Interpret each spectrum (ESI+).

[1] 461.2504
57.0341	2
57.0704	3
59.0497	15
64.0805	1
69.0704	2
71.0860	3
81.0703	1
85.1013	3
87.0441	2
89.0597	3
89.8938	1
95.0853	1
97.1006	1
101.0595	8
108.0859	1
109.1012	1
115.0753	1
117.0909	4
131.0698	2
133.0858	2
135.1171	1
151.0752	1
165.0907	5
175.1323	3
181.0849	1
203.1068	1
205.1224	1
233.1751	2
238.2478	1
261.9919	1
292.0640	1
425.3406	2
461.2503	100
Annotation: Formula candidates: C19H42O10P+ (93% of fragment height); C21H37N2O9+ (93% of fragment height); C24H38NaO7+ (93% of fragment height). Low-mass fragments fit 117.0909 C6H13O2+, 101.0595 C5H9O2+, 89.0597 C4H9O2+, 71.0860 C5H11+, 59.0497 C3H7O+. Commonly read as 89.0597 (polyethylene glycol unit), though other structures fit. Eluted at 842 s. Energy setting: 30.

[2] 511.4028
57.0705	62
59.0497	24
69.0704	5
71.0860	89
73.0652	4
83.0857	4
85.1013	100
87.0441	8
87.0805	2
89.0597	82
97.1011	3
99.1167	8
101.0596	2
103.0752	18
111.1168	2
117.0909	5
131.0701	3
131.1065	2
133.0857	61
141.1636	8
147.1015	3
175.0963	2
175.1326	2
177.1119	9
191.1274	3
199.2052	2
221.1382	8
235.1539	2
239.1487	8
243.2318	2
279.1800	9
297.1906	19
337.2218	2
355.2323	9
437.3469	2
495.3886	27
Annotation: Low-mass fragments fit 89.0597 C4H9O2+, 85.1013 C6H13+, 71.0860 C5H11+, 59.0497 C3H7O+, 57.0705 C4H9+. Commonly read as 89.0597 (polyethylene glycol unit), though other structures fit. Eluted at 854 s. Energy setting: 30.

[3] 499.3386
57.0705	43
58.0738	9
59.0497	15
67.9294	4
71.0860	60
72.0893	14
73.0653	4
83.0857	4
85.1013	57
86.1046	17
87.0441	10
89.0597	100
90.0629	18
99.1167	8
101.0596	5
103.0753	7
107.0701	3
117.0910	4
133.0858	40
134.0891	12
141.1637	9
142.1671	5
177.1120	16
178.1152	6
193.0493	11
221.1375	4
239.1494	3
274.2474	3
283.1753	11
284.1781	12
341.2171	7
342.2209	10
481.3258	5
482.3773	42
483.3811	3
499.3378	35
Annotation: Low-mass fragments fit 89.0597 C4H9O2+, 85.1013 C6H13+, 71.0860 C5H11+, 59.0497 C3H7O+, 57.0705 C4H9+. Commonly read as 89.0597 (polyethylene glycol unit), though other structures fit. The spectrum may be mixed. Eluted at 834 s. Energy setting: 30.

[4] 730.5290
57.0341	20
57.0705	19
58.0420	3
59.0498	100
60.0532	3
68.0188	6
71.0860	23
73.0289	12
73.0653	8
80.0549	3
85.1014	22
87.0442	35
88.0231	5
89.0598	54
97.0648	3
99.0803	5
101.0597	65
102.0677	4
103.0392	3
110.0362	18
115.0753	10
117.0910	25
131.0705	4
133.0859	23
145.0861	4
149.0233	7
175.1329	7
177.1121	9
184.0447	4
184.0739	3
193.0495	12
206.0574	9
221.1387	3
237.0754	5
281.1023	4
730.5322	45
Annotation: Ion C36H76NO13+, likely [M+NH4]+ of C36H72O13; structure open. A better scan would help confirm this. Eluted at 851 s. Energy setting: 30.

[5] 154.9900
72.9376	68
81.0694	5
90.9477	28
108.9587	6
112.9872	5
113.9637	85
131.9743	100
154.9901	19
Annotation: Reads as inorganic or metal-containing ion. Eluted at 843 s. Energy setting: 30.

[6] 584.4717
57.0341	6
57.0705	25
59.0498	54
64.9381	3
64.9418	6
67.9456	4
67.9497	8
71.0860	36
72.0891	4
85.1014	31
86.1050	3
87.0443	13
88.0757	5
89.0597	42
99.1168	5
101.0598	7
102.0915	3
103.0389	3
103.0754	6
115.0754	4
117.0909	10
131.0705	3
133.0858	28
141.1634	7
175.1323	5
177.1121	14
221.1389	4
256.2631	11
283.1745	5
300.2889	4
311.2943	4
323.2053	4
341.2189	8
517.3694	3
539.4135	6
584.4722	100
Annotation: Best ion formula, uncertain: C30H66NO9+. Likely class: Organooxygen compounds. Eluted at 853 s. Energy setting: 30.

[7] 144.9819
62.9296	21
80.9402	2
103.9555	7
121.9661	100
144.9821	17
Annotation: Reads as inorganic or metal-containing ion. Eluted at 855 s. Energy setting: 30.

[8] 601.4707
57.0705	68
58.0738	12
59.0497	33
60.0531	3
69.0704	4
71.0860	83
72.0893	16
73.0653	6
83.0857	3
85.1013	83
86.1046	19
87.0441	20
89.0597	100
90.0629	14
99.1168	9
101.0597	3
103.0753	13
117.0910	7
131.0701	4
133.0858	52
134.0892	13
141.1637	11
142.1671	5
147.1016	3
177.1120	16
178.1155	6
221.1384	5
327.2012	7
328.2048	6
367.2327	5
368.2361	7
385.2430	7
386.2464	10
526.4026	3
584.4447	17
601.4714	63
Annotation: [M+NH4]+ of C30H62O10; probably Polidocanol, CCCCCCCCCCCCOCCOCCOCCOCCOCCOCCOCCOCCOCCO or a near isomer. What was isolated is the M+1 isotope of that ion. Eluted at 849 s. Energy setting: 30.

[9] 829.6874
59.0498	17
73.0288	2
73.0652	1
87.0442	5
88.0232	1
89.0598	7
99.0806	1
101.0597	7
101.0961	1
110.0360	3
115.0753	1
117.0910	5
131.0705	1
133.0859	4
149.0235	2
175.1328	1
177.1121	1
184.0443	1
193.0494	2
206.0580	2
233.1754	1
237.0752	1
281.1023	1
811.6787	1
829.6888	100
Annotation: Low-mass fragments fit 117.0910 C6H13O2+, 101.0597 C5H9O2+, 89.0598 C4H9O2+, 87.0442 C4H7O2+, 59.0498 C3H7O+. Commonly read as 89.0598 (polyethylene glycol unit), though other structures fit. Eluted at 849 s. Energy setting: 30.

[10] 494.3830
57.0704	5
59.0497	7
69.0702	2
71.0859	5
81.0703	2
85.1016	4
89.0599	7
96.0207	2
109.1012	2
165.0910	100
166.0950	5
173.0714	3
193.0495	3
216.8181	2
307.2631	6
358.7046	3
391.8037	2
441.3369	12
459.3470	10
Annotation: Formula candidates: C29H52NO5+ (82% of fragment height). Under C29H52NO5+: assigned ions: 459.3470 C29H47O4+, 441.3369 C29H45O3+, 307.2631 C20H35O2+, 165.0910 C10H13O2+, 71.0859 C5H11+, 59.0497 C3H7O+. Eluted at 834 s. Energy setting: 30.

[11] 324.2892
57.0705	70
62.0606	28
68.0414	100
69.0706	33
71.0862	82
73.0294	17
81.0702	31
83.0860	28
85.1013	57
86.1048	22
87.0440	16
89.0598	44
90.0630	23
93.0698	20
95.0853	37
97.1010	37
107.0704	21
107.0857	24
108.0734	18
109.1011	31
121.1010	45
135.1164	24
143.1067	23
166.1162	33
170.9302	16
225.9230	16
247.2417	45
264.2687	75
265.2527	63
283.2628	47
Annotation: Losses from the precursor: C2H4O2 to 264.2687. Low-mass fragments fit 121.1010 C9H13+, 89.0598 C4H9O2+, 85.1013 C6H13+, 71.0862 C5H11+, 57.0705 C4H9+. Commonly read as 89.0598 (polyethylene glycol unit), though other structures fit. Eluted at 839 s. Energy setting: 30.

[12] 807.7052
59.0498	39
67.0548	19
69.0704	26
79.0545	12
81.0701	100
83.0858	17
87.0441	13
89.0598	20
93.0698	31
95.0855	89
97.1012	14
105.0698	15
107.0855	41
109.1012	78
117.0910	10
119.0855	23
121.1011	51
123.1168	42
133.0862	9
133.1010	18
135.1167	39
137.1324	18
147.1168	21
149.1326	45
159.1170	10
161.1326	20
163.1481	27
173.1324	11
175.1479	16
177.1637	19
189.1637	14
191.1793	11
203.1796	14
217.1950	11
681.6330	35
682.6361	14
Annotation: Low-mass fragments fit 149.1326 C11H17+, 121.1011 C9H13+, 109.1012 C8H13+, 95.0855 C7H11+, 81.0701 C6H9+. Eluted at 849 s. Energy setting: 30.

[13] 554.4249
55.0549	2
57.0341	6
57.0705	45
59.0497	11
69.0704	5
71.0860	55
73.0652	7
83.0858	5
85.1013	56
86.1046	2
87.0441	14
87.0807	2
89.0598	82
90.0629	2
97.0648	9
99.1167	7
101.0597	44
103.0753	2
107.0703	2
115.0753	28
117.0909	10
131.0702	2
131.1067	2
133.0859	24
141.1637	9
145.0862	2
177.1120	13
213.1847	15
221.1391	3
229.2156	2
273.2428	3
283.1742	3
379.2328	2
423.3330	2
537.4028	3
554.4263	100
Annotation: Fragments: 89.0598 C4H9O2+, 85.1013 C6H13+. Ion C28H60NO9+, likely [M+NH4]+ of C28H56O9; structure open. Eluted at 851 s. Energy setting: 30.

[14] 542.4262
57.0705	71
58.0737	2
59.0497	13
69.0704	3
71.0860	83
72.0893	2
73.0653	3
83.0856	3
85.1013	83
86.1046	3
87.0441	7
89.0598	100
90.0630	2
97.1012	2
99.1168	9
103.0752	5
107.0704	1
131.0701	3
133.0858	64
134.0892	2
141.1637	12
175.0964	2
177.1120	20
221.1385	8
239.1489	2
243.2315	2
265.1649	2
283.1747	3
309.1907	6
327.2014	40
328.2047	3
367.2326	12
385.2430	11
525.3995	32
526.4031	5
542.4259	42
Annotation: [M+NH4]+ of C27H56O9; a weak lead is CCCCCCCCCCOCC(C)OCCOCCOCCOCCOCCOCCOCCO or something close to it. Eluted at 837 s. Energy setting: 30.
Chance of each structure for C27H56O9 [M+NH4]+: CCCCCCCCCCOCC(C)OCCOCCOCCOCCOCCOCCOCCO, p=0.39 | CCCCCCCCCCOCCCOCCOCCOCCOCCOCCOCCOCCO (in silico), p=0.04 | CCCCCCCCCCCOCCOCCOCCOCCOCCOCCOCCOCCO, p=0.03 | none of these, p=0.54

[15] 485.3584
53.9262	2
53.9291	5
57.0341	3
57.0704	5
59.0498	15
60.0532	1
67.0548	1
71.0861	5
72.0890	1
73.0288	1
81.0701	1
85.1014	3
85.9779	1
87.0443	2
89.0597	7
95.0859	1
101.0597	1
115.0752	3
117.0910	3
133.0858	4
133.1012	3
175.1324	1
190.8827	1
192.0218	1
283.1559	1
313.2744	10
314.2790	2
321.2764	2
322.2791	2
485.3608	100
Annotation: Best ion formula, uncertain: C26H49N2O6+. This spectrum alone may not be enough to confirm it. Eluted at 853 s. Energy setting: 30.
Chance of each structure for C26H48N2O6 [M+H]+: CC1(C)CC(OC(=O)CCC(=O)OC2CC(C)(C)N(CCO)C(C)(C)C2)CC(C)(C)N1CCO, p=0.25 | CCON1C(C)(C)CC(OC(=O)CCC(=O)OC2CC(C)(C)N(OCC)C(C)(C)C2)CC1(C)C, p=0.06 | none of these, p=0.69

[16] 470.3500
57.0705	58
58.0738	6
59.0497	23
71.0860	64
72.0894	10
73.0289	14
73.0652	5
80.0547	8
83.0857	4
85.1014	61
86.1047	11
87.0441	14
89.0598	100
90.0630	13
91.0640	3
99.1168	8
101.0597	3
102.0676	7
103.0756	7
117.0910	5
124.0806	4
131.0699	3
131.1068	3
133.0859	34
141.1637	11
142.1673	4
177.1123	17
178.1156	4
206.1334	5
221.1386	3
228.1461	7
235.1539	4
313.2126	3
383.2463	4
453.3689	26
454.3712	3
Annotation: Low-mass fragments fit 89.0598 C4H9O2+, 85.1014 C6H13+, 71.0860 C5H11+, 59.0497 C3H7O+, 57.0705 C4H9+. Commonly read as 89.0598 (polyethylene glycol unit), though other structures fit. The spectrum may be mixed. Eluted at 854 s. Energy setting: 30.

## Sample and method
Instrument: Thermo Scientific Q Exactive Plus
Repository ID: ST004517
